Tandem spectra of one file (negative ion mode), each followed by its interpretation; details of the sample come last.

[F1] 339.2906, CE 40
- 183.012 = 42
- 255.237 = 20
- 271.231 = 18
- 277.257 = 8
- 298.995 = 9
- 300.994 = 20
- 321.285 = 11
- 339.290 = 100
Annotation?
Best ion formula, uncertain: C21H39O3-. The spectrum may be mixed. RT = 611 s

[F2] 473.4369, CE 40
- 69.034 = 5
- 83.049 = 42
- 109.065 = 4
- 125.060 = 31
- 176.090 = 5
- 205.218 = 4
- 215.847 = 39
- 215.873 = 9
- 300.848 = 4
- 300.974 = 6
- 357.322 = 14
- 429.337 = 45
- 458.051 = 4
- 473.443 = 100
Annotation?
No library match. Formula: undetermined. The spectrum may be mixed. RT = 611 s

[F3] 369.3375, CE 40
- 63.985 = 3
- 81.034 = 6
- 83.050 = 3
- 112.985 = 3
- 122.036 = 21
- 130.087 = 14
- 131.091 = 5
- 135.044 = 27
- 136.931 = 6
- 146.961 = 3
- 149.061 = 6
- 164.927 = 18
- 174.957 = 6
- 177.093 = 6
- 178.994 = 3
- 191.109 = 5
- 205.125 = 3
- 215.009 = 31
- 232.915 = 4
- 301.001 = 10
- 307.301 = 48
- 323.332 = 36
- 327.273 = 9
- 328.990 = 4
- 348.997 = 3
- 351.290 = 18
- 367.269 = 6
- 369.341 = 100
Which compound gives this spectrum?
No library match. Formula: undetermined. The spectrum may be mixed. RT = 612 s

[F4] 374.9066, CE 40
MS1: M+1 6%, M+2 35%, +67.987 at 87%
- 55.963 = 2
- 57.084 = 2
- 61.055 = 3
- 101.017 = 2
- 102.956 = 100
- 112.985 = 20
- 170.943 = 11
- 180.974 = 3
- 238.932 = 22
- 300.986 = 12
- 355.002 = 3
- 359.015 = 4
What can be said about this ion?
Reads as salt cluster ion (C5H5O10ClNa5-). A better scan would help confirm this. RT = 607 s

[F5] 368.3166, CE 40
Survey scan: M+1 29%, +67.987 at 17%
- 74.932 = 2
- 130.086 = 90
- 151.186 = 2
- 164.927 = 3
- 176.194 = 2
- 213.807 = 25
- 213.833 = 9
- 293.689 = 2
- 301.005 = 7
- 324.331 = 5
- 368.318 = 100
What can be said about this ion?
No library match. Ranked ion formulas (unconfirmed): C22H42NO3-, score 0.28. RT = 609 s

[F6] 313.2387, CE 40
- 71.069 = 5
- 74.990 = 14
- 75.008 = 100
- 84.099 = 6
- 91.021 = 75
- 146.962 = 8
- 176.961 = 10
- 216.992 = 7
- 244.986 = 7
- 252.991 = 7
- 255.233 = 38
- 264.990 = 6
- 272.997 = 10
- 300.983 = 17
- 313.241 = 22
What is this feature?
Composition C18H33O4-; not identified further. A better scan would help confirm this. The spectrum may be mixed. RT = 613 s

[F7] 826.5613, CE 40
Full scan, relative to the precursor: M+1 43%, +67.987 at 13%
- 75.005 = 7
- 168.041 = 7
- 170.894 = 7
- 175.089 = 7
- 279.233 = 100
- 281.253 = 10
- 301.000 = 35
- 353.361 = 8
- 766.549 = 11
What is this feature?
Best ion formula, uncertain: C45H81NO10P-. RT = 611 s

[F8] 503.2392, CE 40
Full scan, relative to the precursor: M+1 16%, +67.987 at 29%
- 59.986 = 6
- 62.064 = 6
- 78.958 = 41 (O3P-)
- 152.995 = 100
- 159.006 = 6
- 164.839 = 5
- 300.973 = 25
- 301.016 = 13
- 349.973 = 5
- 359.301 = 7
- 435.251 = 59
What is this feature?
Tentatively the lipid LPA 18:1 (C21H41O7P, [M-H+HCOONa]-). Another ion of the same compound would help confirm this. RT = 608 s

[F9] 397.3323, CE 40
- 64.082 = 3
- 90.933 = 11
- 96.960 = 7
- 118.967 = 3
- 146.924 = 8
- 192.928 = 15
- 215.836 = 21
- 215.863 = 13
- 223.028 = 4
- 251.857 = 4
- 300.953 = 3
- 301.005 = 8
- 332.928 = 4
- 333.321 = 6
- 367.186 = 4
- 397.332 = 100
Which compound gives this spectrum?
Best ion formula, uncertain: C24H45O4-. The spectrum may be mixed. RT = 613 s

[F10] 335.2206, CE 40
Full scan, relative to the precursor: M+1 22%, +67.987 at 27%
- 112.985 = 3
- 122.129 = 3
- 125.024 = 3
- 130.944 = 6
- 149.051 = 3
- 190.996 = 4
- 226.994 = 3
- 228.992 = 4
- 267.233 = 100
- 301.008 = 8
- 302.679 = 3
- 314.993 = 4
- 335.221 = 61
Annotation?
Best ion formula, uncertain: C20H31O4-. RT = 610 s

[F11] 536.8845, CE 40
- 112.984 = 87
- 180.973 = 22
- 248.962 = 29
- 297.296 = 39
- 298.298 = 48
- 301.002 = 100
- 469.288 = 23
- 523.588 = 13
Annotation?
Likely inorganic or metal-containing ion. A better scan would help confirm this. The spectrum may be mixed. RT = 612 s

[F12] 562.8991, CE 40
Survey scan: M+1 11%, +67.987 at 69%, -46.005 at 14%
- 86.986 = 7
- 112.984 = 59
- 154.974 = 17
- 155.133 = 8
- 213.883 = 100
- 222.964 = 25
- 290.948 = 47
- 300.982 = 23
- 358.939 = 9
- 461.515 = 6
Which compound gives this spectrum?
Likely inorganic or metal-containing ion. RT = 607 s

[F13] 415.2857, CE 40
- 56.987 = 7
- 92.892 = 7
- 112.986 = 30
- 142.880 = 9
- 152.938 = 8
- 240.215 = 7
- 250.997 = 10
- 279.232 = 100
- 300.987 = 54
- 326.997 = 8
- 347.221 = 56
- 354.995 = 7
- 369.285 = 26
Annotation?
Composition C26H39O4-; not identified further. Another ion of the same compound would help confirm this. The spectrum may be mixed. RT = 611 s

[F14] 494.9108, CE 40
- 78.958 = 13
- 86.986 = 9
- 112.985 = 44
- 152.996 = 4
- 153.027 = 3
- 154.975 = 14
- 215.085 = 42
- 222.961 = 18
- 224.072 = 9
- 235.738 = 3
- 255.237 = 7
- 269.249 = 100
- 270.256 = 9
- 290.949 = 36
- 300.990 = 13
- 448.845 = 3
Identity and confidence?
Likely inorganic or metal-containing ion. The spectrum may be mixed. RT = 609 s

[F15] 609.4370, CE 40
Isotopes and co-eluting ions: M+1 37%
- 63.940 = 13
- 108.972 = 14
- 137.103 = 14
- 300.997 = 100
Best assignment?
Best ion formula, uncertain: C35H61O8-. RT = 608 s

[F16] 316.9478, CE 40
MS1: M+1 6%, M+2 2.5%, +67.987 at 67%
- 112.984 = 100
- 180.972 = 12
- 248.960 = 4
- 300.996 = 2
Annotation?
Reads as salt cluster ion (C5HO6F6Na2-). RT = 608 s

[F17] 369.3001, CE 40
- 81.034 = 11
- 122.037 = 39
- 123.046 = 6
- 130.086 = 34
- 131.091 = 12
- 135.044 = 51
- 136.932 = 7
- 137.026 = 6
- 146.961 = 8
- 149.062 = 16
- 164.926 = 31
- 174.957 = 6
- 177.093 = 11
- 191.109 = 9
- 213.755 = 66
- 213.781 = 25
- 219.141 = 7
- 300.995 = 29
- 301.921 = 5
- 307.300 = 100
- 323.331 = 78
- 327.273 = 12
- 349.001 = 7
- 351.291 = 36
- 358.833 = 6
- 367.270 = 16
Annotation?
Best ion formula, uncertain: C22H41O4-. The spectrum may be mixed. RT = 612 s

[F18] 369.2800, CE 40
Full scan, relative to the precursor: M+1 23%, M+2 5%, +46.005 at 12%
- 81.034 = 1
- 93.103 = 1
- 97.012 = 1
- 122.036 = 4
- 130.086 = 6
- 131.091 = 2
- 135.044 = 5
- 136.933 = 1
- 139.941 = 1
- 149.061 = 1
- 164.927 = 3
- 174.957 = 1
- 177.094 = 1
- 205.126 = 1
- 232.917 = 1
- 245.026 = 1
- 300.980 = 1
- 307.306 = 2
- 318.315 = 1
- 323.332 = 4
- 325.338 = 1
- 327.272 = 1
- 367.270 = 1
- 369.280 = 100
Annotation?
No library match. Formula: undetermined. RT = 610 s

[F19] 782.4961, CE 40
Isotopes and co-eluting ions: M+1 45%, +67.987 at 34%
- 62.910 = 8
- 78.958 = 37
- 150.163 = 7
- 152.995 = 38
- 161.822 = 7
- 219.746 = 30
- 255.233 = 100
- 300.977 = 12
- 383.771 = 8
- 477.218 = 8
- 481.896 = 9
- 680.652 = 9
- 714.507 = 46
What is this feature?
Composition C40H74NNaO10P-; not identified further. Another ion of the same compound would help confirm this. RT = 612 s

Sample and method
Species: Triticum aestivum
Mass spectrometer: Thermo Q Exactive HF-X Orbitrap
Method: negative polarity, C18
Strain: Zhengmai 7698
Extract: 80% methanol
Material: grain
Sample: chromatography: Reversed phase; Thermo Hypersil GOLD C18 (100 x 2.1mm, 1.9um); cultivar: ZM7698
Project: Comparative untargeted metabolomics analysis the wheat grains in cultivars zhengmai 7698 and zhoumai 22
